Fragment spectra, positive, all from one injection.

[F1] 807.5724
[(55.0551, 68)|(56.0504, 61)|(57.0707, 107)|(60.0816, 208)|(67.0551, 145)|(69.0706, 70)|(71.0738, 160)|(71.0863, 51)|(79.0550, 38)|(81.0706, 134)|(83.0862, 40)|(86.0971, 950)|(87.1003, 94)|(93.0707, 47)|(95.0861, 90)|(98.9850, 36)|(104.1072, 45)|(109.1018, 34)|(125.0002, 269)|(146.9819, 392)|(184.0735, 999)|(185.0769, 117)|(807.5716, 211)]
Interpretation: Likely the lipid PC 38:6 (C46H80NO8P, [M+H]+). What was isolated is the M+1 isotope of that ion. Retention 931 s.

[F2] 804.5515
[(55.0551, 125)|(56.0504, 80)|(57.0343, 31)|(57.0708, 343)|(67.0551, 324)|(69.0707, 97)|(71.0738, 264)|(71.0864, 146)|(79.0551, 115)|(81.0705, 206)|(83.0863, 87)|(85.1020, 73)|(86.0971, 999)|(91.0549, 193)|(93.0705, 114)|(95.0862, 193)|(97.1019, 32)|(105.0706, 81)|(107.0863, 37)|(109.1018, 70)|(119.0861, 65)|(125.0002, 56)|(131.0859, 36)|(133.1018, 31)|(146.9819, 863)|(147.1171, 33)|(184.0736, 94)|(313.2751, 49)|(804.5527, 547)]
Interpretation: Fragments: 146.9819 C2H5NaO4P+, 86.0971 C5H12N+, 57.0708 C4H9+. Ion C44H80NNaO8P+, likely [M+Na]+ of C44H80NO8P; structure open. Retention 931 s.

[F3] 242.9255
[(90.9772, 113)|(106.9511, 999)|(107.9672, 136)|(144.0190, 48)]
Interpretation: Reads as salt cluster ion (C3H3O6Na3K+). Retention 929 s.

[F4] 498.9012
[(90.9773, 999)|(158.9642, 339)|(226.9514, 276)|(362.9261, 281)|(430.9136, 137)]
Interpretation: Likely inorganic or metal-containing ion. Retention 925 s.

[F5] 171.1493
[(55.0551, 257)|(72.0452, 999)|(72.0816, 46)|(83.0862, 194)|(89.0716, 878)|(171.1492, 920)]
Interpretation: Peaks explained: 89.0716 C3H9N2O+, 83.0862 C6H11+, 72.0816 C4H10N+, 72.0452 C3H6NO+, 55.0551 C4H7+. Ion C9H19N2O+, likely [M+H]+ of C9H18N2O; structure open. Retention 923 s.
Chance of each structure for C9H18N2O [M+H]+: 0.28 3-Cyclohexyl-1,1-dimethylurea, CN(C)C(=O)NC1CCCCC1; 0.72 not listed

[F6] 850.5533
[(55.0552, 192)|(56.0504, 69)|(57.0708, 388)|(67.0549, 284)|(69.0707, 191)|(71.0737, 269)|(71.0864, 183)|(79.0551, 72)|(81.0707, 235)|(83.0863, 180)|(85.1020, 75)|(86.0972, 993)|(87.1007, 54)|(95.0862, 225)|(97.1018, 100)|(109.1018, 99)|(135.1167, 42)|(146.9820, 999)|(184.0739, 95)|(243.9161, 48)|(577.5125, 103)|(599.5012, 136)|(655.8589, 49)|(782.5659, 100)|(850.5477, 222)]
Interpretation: Unknown. Retention 930 s.

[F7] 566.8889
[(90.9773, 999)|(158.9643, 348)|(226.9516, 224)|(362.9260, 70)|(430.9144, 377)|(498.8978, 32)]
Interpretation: Likely inorganic or metal-containing ion. Retention 926 s.

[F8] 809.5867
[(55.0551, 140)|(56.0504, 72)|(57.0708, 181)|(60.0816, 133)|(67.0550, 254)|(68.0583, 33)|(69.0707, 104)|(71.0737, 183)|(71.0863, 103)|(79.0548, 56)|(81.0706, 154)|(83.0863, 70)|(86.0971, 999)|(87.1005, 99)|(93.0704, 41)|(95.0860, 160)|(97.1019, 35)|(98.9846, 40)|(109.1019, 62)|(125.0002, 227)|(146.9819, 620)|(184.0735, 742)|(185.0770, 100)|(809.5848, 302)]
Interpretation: No annotation. Retention 931 s.

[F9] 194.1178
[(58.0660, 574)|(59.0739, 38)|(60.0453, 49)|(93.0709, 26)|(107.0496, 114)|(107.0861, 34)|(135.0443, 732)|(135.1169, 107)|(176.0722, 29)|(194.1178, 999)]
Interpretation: Precursor loses C3H9N to 135.0443. Peaks explained: 135.0443 C8H7O2+, 58.0660 C3H8N+. [M]+ of C11H16NO2; best candidate, uncertain: (4-carboxyphenyl)methyl-trimethylazanium, C[N+](C)(C)Cc1ccc(C(=O)O)cc1. Retention 927 s.
Chance of each structure for C11H16NO2 [M]+: 0.56 (4-carboxyphenyl)methyl-trimethylazanium, C[N+](C)(C)Cc1ccc(C(=O)O)cc1; 0.06 (3-carboxyphenyl)methyl-trimethylazanium, C[N+](C)(C)Cc1cccc(C(=O)O)c1; 0.38 not listed

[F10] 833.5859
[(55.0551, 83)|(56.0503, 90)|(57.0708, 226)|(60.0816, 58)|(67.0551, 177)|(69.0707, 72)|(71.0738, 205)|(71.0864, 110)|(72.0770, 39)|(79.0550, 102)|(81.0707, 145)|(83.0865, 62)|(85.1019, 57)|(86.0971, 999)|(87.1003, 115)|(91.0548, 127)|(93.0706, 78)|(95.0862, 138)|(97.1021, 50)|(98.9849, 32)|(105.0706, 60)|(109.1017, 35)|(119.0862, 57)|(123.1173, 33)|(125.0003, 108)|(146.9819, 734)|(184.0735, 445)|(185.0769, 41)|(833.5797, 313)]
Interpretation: Not annotated. Retention 929 s.

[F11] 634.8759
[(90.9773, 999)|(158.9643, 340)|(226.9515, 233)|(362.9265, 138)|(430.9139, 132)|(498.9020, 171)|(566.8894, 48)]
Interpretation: Likely inorganic or metal-containing ion. Retention 929 s.

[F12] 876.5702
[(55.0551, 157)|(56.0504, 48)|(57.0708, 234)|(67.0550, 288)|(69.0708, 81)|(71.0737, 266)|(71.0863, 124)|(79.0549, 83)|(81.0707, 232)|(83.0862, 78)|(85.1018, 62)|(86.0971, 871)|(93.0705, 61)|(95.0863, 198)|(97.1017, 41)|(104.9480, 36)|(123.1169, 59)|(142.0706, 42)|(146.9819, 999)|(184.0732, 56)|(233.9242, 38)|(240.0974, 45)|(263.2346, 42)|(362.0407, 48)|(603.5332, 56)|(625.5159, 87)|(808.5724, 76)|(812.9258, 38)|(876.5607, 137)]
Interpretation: Unknown. Retention 930 s.

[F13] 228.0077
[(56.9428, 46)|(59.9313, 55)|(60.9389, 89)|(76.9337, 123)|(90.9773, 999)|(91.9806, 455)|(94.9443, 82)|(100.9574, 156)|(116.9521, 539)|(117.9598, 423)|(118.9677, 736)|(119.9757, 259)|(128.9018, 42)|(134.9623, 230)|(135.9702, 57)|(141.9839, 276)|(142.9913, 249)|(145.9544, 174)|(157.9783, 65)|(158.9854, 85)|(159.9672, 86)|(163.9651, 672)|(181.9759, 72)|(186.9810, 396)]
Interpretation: Likely inorganic or metal-containing ion. Retention 930 s.

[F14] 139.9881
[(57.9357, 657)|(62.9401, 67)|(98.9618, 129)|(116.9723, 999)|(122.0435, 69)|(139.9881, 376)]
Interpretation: Likely inorganic or metal-containing ion. Retention 932 s.

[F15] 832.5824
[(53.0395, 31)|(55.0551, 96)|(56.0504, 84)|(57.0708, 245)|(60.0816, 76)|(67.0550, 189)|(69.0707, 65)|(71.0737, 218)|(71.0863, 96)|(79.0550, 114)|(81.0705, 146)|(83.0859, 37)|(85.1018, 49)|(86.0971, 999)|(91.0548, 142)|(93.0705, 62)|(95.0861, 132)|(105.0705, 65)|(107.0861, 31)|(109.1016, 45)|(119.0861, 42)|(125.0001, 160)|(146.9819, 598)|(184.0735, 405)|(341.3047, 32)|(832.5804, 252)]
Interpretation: Peaks explained: 146.9819 C2H5NaO4P+, 86.0971 C5H12N+. Tentatively the lipid PC 38:4 (C46H84NO8P, [M+Na]+). Retention 928 s.

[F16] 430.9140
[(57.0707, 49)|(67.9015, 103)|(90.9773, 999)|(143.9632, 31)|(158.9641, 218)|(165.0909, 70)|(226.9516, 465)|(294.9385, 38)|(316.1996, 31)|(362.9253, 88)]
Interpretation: Likely inorganic or metal-containing ion. Retention 921 s.

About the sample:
Organism or sample type: Mus musculus
Instrument: Q Exactive
Preparation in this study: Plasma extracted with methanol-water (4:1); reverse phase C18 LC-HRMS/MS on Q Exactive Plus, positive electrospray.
Material: blood plasma
Health: healthy
Method: C18 positive, Q Exactive Plus
Strain: C57Bl/6j
Treatment: control diet
Extract: methanol-water (4:1)
Data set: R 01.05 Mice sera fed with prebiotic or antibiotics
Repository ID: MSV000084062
